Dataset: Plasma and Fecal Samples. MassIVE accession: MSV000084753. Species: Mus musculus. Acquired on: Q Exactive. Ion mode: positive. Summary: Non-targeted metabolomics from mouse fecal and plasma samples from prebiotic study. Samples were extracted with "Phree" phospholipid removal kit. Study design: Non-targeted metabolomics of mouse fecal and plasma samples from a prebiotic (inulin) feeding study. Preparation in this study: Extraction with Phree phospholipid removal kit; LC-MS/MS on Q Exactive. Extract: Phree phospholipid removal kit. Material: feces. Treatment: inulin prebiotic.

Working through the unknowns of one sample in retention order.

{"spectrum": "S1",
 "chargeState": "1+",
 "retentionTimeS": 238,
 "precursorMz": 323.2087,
 "data": [[195.138, 999, "C12H19O2+ (C4H8N4O lost)"], [213.149, 752, "C12H21O3+ (C4H6N4 lost)"], [164.071, 619, "C9H10NO2+ (C7H17N3O lost)"], [182.081, 492, "C9H12NO3+ (C7H15N3 lost)"], [269.175, 309, "C16H21N4+ (3 H2O lost)"], [177.128, 294, "C12H17O+ (C4H10N4O2 lost)"], [81.071, 290, "C6H9+"], [97.065, 289, "C6H9O+"], [149.133, 280, "C11H17+ (C5H10N4O3 lost)"], [159.117, 234, "C12H15+ (C4H12N4O3 lost)"], [287.187, 204, "C16H23N4O+ (2 H2O lost)"], [93.070, 177, "C7H9+"], [95.086, 176, "C7H11+"], [135.117, 163, "C10H15+ (C6H12N4O3 lost)"], [167.143, 153, "C11H19O+ (C5H8N4O2 lost)"], [96.045, 147, "C5H6NO+"], [86.097, 137, "C5H12N+"], [107.086, 133, "C8H11+"]]}
Annotation: Ion formula probably C16H27N4O3+. The call may need more than this one scan.

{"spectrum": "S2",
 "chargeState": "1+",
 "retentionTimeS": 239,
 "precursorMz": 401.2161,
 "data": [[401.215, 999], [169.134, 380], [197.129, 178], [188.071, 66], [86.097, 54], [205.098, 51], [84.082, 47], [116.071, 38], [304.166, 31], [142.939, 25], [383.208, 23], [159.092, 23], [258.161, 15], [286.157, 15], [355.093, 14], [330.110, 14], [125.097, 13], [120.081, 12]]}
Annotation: Small ions: 159.092 C10H11N2+, 116.071 C5H10NO2+, 86.097 C5H12N+, 84.082 C5H10N+.

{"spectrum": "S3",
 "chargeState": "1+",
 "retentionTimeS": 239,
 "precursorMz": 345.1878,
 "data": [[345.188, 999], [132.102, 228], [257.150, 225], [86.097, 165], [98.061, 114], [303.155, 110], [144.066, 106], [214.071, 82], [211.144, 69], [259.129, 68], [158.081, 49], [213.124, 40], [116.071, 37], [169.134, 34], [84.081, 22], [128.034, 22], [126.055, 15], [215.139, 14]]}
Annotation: Small ions: 144.066 C6H10NO3+, 128.034 C5H6NO3+, 116.071 C5H10NO2+, 98.061 C5H8NO+, 86.097 C5H12N+, 84.081 C5H10N+.

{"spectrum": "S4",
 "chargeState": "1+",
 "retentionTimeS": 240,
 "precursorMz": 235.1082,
 "data": [[235.108, 999, "C12H15N2O3+ precursor"], [217.097, 719, "C12H13N2O2+ (H2O lost)"], [191.082, 501, "C10H11N2O2+ (C2H4O lost)"], [147.092, 120, "C9H11N2+ (C3H4O3 lost)"], [189.102, 119, "C11H13N2O+ (CH2O2 lost)"], [161.107, 34, "C10H13N2+ (C2H2O3 lost)"], [173.071, 31, "C10H9N2O+ (C2H6O2 lost)"], [145.076, 15]]}
Annotation: [M+H]+ of C12H14N2O3; best candidate, uncertain: 4-(2-hydroxyethyl)-6,7-dimethyl-1H-quinoxaline-2,3-dione, Cc1cc2[nH]c(=O)c(=O)n(CCO)c2cc1C.
Possible structures for C12H14N2O3 [M+H]+ (probability): 4-(2-hydroxyethyl)-6,7-dimethyl-1H-quinoxaline-2,3-dione, Cc1cc2[nH]c(=O)c(=O)n(CCO)c2cc1C 56%; other 44%

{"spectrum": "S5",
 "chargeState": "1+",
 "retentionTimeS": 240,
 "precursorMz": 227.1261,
 "data": [[227.126, 999, "C10H20NaO4+ precursor"], [163.148, 279], [209.154, 184], [121.102, 129, "C9H13+ (CH7NaO4 lost)"], [107.086, 126, "C8H11+ (C2H9NaO4 lost)"], [93.070, 55, "C7H9+ (C3H11NaO4 lost)"], [135.117, 55, "C10H15+ (H5NaO4 lost)"], [105.070, 51, "C8H9+ (C2H11NaO4 lost)"], [95.086, 47, "C7H11+ (C3H9NaO4 lost)"], [191.143, 45], [163.112, 43], [81.071, 42, "C6H9+ (C4H11NaO4 lost)"], [191.107, 40], [153.091, 40, "C9H13O2+ (CH7NaO2 lost)"], [139.075, 39, "C8H11O2+ (C2H9NaO2 lost)"], [83.086, 37, "C6H11+ (C4H9NaO4 lost)"], [125.060, 36, "C7H9O2+ (C3H11NaO2 lost)"], [167.070, 35]]}
Annotation: Ion formula probably C10H20NaO4+. The call may need more than this one scan.

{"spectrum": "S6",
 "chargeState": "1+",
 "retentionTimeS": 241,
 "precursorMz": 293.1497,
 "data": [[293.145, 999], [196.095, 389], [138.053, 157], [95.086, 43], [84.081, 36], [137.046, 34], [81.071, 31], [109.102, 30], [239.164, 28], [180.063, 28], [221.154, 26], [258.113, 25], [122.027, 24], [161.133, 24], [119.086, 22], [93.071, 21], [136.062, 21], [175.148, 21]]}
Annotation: Small ions: 161.133 C12H17+, 119.086 C9H11+, 109.102 C8H13+, 95.086 C7H11+, 93.071 C7H9+, 84.081 C5H10N+, 81.071 C6H9+.

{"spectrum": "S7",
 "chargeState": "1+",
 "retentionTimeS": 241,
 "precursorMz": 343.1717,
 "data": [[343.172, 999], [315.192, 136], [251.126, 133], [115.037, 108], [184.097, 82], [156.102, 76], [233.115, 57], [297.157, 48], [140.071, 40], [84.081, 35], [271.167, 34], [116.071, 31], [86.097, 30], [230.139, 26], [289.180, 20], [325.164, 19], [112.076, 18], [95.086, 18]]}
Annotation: Small ions: 116.071 C5H10NO2+, 112.076 C6H10NO+, 95.086 C7H11+, 86.097 C5H12N+, 84.081 C5H10N+.

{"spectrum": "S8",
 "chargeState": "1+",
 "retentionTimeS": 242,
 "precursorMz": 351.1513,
 "data": [[238.069, 999, "C9H13NNaO5+ (C6H11NO lost)"], [351.151, 982, "C15H24N2NaO6+ precursor"], [192.138, 535, "C12H18NO+ (C3H6NNaO5 lost)"], [86.097, 257, "C5H12N+"], [157.134, 199, "C8H17N2O+ (C7H7NaO5 lost)"], [248.140, 191], [174.128, 140, "C12H16N+ (C3H8NNaO6 lost)"], [158.137, 138], [120.081, 121, "C8H10N+"], [84.081, 104, "C5H10N+"], [251.137, 81, "C11H20N2NaO3+ (C4H4O3 lost)"], [254.100, 74, "C10H17NNaO5+ (C5H7NO lost)"], [194.042, 74, "C7H9NNaO4+ (C8H15NO2 lost)"], [192.102, 73, "C11H14NO2+ (C4H10NNaO4 lost)"], [87.100, 59], [257.092, 57], [221.045, 56], [116.071, 48, "C5H10NO2+"]]}
Annotation: Likely formula C15H24N2O6 ([M+Na]+, ion C15H24N2NaO6+).

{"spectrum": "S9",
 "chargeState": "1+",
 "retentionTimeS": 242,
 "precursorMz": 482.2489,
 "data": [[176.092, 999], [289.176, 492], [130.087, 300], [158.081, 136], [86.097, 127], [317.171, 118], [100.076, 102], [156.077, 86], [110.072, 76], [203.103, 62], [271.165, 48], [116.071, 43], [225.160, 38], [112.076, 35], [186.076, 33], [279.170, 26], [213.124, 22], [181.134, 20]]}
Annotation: Small ions: 156.077 C6H10N3O2+, 100.076 C5H10NO+, 86.097 C5H12N+. Candidate ion formulas, none certain: C23H36N3O8+ (100% of fragment height).

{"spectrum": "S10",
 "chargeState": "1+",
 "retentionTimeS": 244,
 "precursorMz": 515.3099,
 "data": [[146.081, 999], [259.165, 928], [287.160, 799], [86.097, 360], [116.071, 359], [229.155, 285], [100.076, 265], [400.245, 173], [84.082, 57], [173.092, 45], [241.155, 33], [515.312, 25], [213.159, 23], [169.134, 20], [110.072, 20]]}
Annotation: Small ions: 146.081 C6H12NO3+, 116.071 C5H10NO2+, 100.076 C5H10NO+, 86.097 C5H12N+, 84.082 C5H10N+.

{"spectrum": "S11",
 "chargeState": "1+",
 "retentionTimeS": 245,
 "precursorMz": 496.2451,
 "data": [[496.245, 999, "C27H34N3O6+ precursor"], [408.145, 380, "C23H22NO6+ (C4H12N2 lost)"], [190.108, 246, "C8H16NO4+"], [175.039, 98, "C10H7O3+"], [325.107, 98, "C19H17O5+ (C8H17N3O lost)"], [303.192, 91, "C14H27N2O5+ (C13H7NO lost)"], [351.086, 85, "C20H15O6+ (C7H19N3 lost)"], [149.060, 76, "C9H9O2+"], [86.097, 51, "C5H12N+"], [478.233, 49, "C27H32N3O5+ (H2O lost)"], [479.219, 47, "C27H31N2O6+ (NH3 lost)"], [425.172, 36, "C23H25N2O6+ (C4H9N lost)"], [232.097, 33, "C13H14NO3+"], [407.161, 31, "C23H23N2O5+ (C4H11NO lost)"], [147.044, 31, "C9H7O2+"], [187.144, 31, "C9H19N2O2+"], [478.296, 31], [84.081, 31, "C5H10N+"]]}
Annotation: Likely formula C27H33N3O6 ([M+H]+, ion C27H34N3O6+). This scan alone may not settle the call.
Possible structures for C27H33N3O6 [M+H]+ (probability): COc1ccc2cc1Oc1cc(cc(OC)c1O)C=CC(=O)NCCCCNCCCNC(=O)C=C2 6%; COc1cc2ccc1Oc1cc(cc(OC)c1O)C=CC(=O)NCCCCNCCCNC(=O)C=C2 (in silico) 4%; COc1c2ccc(c1OC)Oc1cc(ccc1O)C=CC(=O)NCCCNCCCCNC(=O)C=C2 3%; other 87%

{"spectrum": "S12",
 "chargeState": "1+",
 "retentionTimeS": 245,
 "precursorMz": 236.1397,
 "data": [[236.140, 999, "C12H18N3O2+ precursor"], [218.129, 597, "C12H16N3O+ (H2O lost)"], [190.159, 535], [177.055, 359], [148.051, 279, "C7H6N3O+ (C5H12O lost)"], [134.097, 202, "C9H12N+ (C3H6N2O2 lost)"], [145.029, 108], [136.051, 107, "C6H6N3O+ (C6H12O lost)"], [105.070, 81, "C8H9+ (C4H9N3O2 lost)"], [120.081, 65, "C8H10N+ (C4H8N2O2 lost)"], [218.154, 65], [149.059, 46], [195.066, 43], [162.092, 41, "C10H12NO+ (C2H6N2O lost)"], [218.045, 40], [136.112, 40, "C9H14N+ (C3H4N2O2 lost)"], [159.066, 32], [103.055, 24, "C8H7+ (C4H11N3O2 lost)"]]}
Annotation: Likely 3,N4-Hydroxy-epoxyoctenal-cytosine, CCCCCC(O)c1cnc2cc[nH]c(=O)n12 or a close isomer (C12H17N3O2, [M+H]+).
Possible structures for C12H17N3O2 [M+H]+ (probability): 3,N4-Hydroxy-epoxyoctenal-cytosine, CCCCCC(O)c1cnc2cc[nH]c(=O)n12 25%; other 75%

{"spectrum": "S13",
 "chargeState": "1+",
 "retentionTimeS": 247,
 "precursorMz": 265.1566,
 "data": [[120.081, 999, "C8H10N+ (C6H11NO3 lost)"], [131.071, 215, "C6H11O3+ (C8H10N2 lost)"], [247.132, 70], [265.156, 61, "C14H21N2O3+ precursor"], [103.076, 46, "C5H11O2+ (C9H10N2O lost)"], [137.060, 40], [212.136, 36], [81.071, 35], [149.096, 34], [111.045, 32], [107.050, 31], [109.065, 30], [201.128, 29], [229.122, 29], [219.153, 28], [93.071, 26], [121.065, 25], [91.055, 25]]}
Annotation: Ion formula probably C14H21N2O3+. This scan alone may not settle the call.

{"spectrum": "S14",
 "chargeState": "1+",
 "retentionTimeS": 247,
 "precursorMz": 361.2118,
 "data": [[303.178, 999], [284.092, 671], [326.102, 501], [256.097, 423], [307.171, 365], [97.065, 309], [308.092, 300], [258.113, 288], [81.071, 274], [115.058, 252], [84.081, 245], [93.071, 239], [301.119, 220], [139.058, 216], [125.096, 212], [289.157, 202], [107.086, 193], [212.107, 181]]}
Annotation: Small ions: 125.096 C8H13O+, 107.086 C8H11+, 97.065 C6H9O+, 93.071 C7H9+, 84.081 C5H10N+, 81.071 C6H9+.

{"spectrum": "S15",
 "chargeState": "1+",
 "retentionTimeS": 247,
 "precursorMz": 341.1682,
 "data": [[112.076, 999, "C6H10NO+"], [182.081, 597, "C9H12NO3+ (C7H13NO3 lost)"], [295.165, 519, "C15H23N2O4+ (CH2O2 lost)"], [210.076, 508, "C10H12NO4+ (C6H13NO2 lost)"], [251.139, 284, "C13H19N2O3+ (C3H6O3 lost)"], [114.092, 265, "C6H12NO+"], [138.092, 178, "C8H12NO+"], [140.071, 167, "C7H10NO2+"], [86.097, 140, "C5H12N+"], [323.146, 126], [225.160, 108, "C12H21N2O2+ (C4H4O4 lost)"], [235.131, 95, "C9H19N2O5+ (C7H6O lost)"], [154.086, 70, "C8H12NO2+ (C8H13NO4 lost)"], [305.197, 69], [158.118, 65, "C8H16NO2+ (C8H9NO4 lost)"], [130.087, 63, "C6H12NO2+"], [227.103, 61, "C10H15N2O4+ (C6H10O2 lost)"], [271.165, 61, "C13H23N2O4+ (C3H2O2 lost)"]]}
Annotation: Ion formula probably C16H25N2O6+.

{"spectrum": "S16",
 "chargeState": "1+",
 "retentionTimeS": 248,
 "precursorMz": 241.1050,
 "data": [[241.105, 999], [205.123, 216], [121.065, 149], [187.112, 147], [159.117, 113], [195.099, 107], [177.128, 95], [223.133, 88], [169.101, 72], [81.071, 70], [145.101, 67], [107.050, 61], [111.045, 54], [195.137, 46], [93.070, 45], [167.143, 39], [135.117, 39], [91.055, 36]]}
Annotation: Ion formula probably C10H18NaO5+. Another ion of the same compound would help confirm this.

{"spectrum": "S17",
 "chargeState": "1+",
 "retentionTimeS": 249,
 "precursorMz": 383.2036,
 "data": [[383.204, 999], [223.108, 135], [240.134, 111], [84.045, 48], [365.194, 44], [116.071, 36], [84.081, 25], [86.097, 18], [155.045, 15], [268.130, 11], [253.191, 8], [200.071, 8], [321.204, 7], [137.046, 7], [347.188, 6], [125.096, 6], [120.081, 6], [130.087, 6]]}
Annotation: Losses from the precursor: H2O to 365.194. Small ions: 155.045 C6H7N2O3+, 116.071 C5H10NO2+, 86.097 C5H12N+, 84.081 C5H10N+, 84.045 C4H6NO+. Candidate ion formulas, none certain: C16H27N6O5+ (94% of fragment height).

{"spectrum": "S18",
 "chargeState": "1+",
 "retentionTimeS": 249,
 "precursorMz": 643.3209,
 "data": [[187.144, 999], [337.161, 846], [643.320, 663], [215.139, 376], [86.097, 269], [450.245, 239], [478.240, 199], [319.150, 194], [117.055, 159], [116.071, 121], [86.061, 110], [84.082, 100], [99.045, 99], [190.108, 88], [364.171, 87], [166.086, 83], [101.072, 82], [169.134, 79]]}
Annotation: Small ions: 169.134 C9H17N2O+, 117.055 C5H9O3+, 116.071 C5H10NO2+, 101.072 C4H9N2O+, 99.045 C5H7O2+, 86.097 C5H12N+, 86.061 C4H8NO+, 84.082 C5H10N+. Candidate ion formulas, none certain: C34H47N2O10+ (96% of fragment height).

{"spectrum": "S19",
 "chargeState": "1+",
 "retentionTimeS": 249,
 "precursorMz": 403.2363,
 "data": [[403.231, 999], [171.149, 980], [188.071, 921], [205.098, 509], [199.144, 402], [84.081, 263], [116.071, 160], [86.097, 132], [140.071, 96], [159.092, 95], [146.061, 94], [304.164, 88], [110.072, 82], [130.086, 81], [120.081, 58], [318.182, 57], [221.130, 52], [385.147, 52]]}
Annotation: Small ions: 159.092 C10H11N2+, 120.081 C8H10N+, 116.071 C5H10NO2+, 86.097 C5H12N+, 84.081 C5H10N+.

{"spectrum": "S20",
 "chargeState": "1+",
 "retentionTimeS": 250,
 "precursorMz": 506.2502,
 "data": [[200.092, 999, "C9H14NO4+"], [313.176, 257, "C15H25N2O5+ (C10H11NO3 lost)"], [182.081, 135, "C9H12NO3+"], [154.086, 126, "C8H12NO2+"], [295.166, 82, "C15H23N2O4+"], [86.097, 48, "C5H12N+"], [341.171, 46, "C16H25N2O6+ (C9H11NO2 lost)"], [249.160, 35], [251.139, 31], [460.245, 29], [424.326, 26], [323.160, 25], [116.071, 23], [210.076, 21]]}
Annotation: Likely formula C25H35N3O8 ([M+H]+, ion C25H36N3O8+).

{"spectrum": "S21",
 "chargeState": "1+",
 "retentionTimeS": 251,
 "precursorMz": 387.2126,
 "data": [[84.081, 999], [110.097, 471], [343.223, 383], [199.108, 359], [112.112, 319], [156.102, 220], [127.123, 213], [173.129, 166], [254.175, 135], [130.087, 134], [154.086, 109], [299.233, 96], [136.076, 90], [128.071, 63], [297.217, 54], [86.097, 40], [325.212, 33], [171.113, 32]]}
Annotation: Losses from the precursor: CO2 to 343.223. Small ions: 127.123 C7H15N2+, 112.112 C7H14N+, 110.097 C7H12N+, 84.081 C5H10N+. Candidate ion formulas, none certain: C18H31N2O7+ (100% of fragment height).

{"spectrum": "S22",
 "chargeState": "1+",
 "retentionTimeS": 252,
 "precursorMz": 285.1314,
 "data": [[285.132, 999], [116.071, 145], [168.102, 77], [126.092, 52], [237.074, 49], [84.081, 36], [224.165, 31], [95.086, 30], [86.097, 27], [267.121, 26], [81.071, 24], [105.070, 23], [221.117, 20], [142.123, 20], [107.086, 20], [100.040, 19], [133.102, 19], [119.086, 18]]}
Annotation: Losses from the precursor: H2O to 267.121, CH2O2 + H2O to 221.117. Small ions: 142.123 C8H16NO+, 133.102 C10H13+, 119.086 C9H11+, 116.071 C5H10NO2+, 107.086 C8H11+, 105.070 C8H9+, 100.040 C4H6NO2+, 95.086 C7H11+, 86.097 C5H12N+, 84.081 C5H10N+, 81.071 C6H9+.

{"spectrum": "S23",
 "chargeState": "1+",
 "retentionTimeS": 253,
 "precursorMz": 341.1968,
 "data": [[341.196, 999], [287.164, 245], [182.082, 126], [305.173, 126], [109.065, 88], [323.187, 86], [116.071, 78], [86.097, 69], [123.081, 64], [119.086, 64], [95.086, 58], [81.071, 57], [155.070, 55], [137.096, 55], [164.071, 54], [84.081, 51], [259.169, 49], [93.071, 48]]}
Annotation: Losses from the precursor: H2O to 323.187, 3 H2O to 287.164. Small ions: 119.086 C9H11+, 116.071 C5H10NO2+, 109.065 C7H9O+, 95.086 C7H11+, 93.071 C7H9+, 86.097 C5H12N+, 84.081 C5H10N+, 81.071 C6H9+.

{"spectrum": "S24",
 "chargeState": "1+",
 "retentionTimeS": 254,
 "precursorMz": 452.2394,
 "data": [[146.081, 999, "C6H12NO3+"], [259.166, 679, "C12H23N2O4+ (C10H11NO3 lost)"], [100.076, 444, "C5H10NO+"], [86.097, 266, "C5H12N+"], [287.161, 89, "C13H23N2O5+ (C9H11NO2 lost)"], [116.071, 59, "C5H10NO2+"], [123.056, 57, "C6H7N2O+"], [213.160, 55, "C11H21N2O2+"], [241.155, 54, "C12H21N2O3+"], [84.081, 51, "C5H10N+"], [305.150, 47, "C16H21N2O4+ (C6H13NO3 lost)"], [156.066, 43, "C7H10NO3+"], [173.092, 36], [120.081, 34], [82.066, 24], [124.040, 24], [124.059, 23], [279.171, 21]]}
Annotation: Likely formula C22H33N3O7 ([M+H]+, ion C22H34N3O7+). Likely class: Carboxylic acids and derivatives.

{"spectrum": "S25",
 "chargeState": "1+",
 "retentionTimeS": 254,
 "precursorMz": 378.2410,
 "data": [[86.097, 999, "C5H12N+"], [185.165, 920, "C10H21N2O+ (C10H11NO3 lost)"], [213.160, 353, "C11H21N2O2+ (C9H11NO2 lost)"], [324.200, 109], [136.043, 107], [166.086, 89, "C9H12NO2+"], [120.081, 81, "C8H10N+"], [90.038, 58], [265.155, 55, "C14H21N2O3+ (C6H11NO lost)"], [225.112, 45, "C12H17O4+ (C8H15N3 lost)"], [201.132, 39], [289.180, 36], [134.027, 32], [118.033, 31], [211.133, 28], [200.128, 27], [189.091, 26], [342.136, 25]]}
Annotation: Likely formula C20H31N3O4 ([M+H]+, ion C20H32N3O4+). This scan alone may not settle the call.
Possible structures for C20H31N3O4 [M+H]+ (probability): Ile-Val-Phe, CCC(C)C(N)C(=O)NC(C(=O)NC(Cc1ccccc1)C(=O)O)C(C)C 9%; Leu-Val-Phe, CC(C)CC(N)C(=O)NC(C(=O)NC(Cc1ccccc1)C(=O)O)C(C)C 7%; Val-Leu-Phe, CC(C)CC(NC(=O)C(N)C(C)C)C(=O)NC(Cc1ccccc1)C(=O)O 5%; Val-Ile-Phe, CCC(C)C(NC(=O)C(N)C(C)C)C(=O)NC(Cc1ccccc1)C(=O)O 4%; other 75%
